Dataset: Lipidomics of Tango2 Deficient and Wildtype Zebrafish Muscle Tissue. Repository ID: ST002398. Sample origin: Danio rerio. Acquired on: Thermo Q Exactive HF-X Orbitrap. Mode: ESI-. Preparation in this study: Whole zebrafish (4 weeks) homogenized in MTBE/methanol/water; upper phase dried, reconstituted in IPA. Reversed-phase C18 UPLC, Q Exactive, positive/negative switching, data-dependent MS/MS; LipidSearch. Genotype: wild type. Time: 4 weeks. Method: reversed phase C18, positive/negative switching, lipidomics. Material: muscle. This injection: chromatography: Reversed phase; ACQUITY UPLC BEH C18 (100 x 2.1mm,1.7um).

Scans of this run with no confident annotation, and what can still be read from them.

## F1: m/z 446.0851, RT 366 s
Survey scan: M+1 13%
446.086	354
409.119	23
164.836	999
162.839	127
Reads as inorganic or metal-containing ion. Estimated probability 0.80.

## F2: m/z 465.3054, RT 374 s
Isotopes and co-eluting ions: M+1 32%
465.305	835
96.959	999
Ion formula C27H45O4S-; adduct and structure open.

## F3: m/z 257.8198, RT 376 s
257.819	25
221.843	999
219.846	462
Reads as inorganic or metal-containing ion. Estimated probability 0.80.

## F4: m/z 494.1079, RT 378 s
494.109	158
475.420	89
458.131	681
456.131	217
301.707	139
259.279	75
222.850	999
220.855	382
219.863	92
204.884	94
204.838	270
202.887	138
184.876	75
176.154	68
Reads as inorganic or metal-containing ion. Estimated probability 0.80.

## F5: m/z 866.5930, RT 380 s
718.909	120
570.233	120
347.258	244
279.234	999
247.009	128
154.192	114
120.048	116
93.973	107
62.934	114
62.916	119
C48H85NO10P-; most likely C47H84NO8P as [M+HCOO]-. No structure assigned. The spectrum may be mixed.

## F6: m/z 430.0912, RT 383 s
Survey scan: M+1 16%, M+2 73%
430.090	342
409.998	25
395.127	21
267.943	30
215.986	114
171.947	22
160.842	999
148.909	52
Reads as inorganic or metal-containing ion. Estimated probability 0.80.

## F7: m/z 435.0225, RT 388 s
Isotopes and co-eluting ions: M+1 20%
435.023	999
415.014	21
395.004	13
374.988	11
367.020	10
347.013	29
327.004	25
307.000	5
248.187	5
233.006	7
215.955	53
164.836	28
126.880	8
Reads as inorganic or metal-containing ion. This scan alone may not settle the call. Estimated probability 0.78.

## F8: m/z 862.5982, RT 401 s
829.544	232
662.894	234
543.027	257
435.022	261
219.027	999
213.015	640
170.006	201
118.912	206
Ion formula probably C49H85NO9P-. The spectrum may be mixed.
